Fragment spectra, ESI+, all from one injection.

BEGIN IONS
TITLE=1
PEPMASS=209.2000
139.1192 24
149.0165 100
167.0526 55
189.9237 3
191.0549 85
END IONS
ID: Tentative composition C13H25N2+. A better scan would help confirm this. Much of the strong signal is not assigned to this ion. tR 25.7 min.

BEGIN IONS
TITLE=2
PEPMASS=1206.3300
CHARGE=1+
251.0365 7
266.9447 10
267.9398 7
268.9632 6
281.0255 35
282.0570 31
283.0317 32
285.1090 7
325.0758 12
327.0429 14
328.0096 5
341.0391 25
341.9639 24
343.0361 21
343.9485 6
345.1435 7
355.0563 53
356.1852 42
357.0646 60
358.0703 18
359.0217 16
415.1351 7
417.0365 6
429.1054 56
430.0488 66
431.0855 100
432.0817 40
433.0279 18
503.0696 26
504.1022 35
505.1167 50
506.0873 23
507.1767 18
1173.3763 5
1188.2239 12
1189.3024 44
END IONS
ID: Reads as siloxane background ion. A better scan would help confirm this. tR 25.8 min.

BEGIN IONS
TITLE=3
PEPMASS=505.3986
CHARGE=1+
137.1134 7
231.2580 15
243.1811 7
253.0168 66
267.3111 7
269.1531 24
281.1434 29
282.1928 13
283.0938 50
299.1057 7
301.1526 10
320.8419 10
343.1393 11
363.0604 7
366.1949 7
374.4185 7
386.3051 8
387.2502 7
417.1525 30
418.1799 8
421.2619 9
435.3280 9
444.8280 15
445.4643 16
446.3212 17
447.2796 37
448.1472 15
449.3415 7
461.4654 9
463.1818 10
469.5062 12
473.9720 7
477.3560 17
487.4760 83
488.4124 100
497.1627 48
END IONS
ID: Tentative composition C30H53N2O4+. A better scan would help confirm this. Much of the strong signal is not assigned to this ion. tR 25.6 min.

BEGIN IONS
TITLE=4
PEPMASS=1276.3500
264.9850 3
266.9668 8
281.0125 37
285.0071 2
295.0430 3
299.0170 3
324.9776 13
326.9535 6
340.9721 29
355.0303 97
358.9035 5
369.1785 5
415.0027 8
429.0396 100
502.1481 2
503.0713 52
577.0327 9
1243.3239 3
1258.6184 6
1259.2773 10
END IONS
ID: Reads as siloxane background ion. A better scan would help confirm this. tR 26.1 min.

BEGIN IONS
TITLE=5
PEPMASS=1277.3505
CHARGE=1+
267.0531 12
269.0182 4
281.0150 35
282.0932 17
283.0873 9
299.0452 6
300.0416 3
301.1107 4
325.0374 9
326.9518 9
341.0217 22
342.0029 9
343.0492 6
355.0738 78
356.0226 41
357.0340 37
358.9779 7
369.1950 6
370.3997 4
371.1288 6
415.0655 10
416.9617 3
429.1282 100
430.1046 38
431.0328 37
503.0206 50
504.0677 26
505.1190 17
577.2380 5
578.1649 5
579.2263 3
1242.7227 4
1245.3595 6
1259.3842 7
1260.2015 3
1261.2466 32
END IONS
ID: Reads as siloxane background ion. A better scan would help confirm this. tR 26.2 min.

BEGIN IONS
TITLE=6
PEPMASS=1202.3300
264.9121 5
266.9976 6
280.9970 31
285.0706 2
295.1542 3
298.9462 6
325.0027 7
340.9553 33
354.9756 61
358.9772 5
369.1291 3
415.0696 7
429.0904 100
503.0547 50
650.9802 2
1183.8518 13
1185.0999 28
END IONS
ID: Reads as siloxane background ion. A better scan would help confirm this. tR 25.9 min.

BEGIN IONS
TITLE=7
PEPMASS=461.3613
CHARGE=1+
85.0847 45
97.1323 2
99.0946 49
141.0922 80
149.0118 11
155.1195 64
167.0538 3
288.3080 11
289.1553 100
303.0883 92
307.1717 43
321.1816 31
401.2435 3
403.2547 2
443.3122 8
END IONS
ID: The ion is C29H49O4+. A better scan would help confirm this. Much of the strong signal is not assigned to this ion. tR 25.7 min.

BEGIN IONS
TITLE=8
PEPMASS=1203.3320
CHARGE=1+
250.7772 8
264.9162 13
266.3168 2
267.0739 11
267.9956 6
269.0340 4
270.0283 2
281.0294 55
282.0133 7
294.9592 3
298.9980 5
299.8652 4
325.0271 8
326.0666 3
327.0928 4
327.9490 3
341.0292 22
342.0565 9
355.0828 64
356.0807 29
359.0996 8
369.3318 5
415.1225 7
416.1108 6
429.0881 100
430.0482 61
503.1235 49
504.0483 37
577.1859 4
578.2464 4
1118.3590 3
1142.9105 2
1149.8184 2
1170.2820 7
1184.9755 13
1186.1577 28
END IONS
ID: Reads as siloxane background ion. A better scan would help confirm this. tR 25.9 min.

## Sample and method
Acquired on: LTQ Velos ETD
Study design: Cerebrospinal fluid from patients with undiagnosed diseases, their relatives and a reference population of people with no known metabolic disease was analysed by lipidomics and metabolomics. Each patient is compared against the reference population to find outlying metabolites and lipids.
Method: LC-MS/MS lipidomics, positive mode
Run type: pooled QC
Project: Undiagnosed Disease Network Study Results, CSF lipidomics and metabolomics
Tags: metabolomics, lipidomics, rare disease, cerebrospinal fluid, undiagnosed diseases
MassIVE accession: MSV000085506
